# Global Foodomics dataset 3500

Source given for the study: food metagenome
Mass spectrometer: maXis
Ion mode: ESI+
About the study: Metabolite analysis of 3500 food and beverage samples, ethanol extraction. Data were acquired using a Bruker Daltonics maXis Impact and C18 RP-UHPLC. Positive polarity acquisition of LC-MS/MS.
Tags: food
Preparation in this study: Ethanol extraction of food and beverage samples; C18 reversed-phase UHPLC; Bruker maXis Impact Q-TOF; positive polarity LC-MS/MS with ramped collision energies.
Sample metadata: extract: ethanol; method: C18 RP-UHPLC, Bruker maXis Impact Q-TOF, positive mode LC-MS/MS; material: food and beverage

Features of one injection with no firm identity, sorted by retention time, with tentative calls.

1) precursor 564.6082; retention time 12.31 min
- >20%: 284.2960 [C18H38NO+]
- 5-20%: 564.6049 [precursor] 285.2968 561.3217 562.3306 282.2779
Assignment: Ion C38H78NO+, likely [M+H]+ of C38H77NO; structure open. Estimated probability 0.74.
Chance of each structure for C38H77NO [M+H]+: CCCCCCCCCCCCCCCCCCCCNC(=O)CCCCCCCCCCCCCCCCC (in silico): 0.14; other: 0.86

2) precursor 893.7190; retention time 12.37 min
- >20%: 893.7192 [precursor]
- 5-20%: 319.2288 [C20H31O3+]
- <5%: 613.4813 [C37H66NaO5+] 637.4922 614.4918 639.5125
Assignment: Best ion formula, uncertain: C55H98NaO7+.

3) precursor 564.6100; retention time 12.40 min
- >20%: 284.2952 [C18H38NO+]
- 5-20%: 285.3011 564.6105 [precursor] 561.3303 562.3333
- <5%: 562.4039
Assignment: Ion C38H78NO+, likely [M+H]+ of C38H77NO; structure open. Estimated probability 0.74.
Chance of each structure for C38H77NO [M+H]+: CCCCCCCCCCCCCCCCCCCCNC(=O)CCCCCCCCCCCCCCCCC (in silico): 0.14; other: 0.86
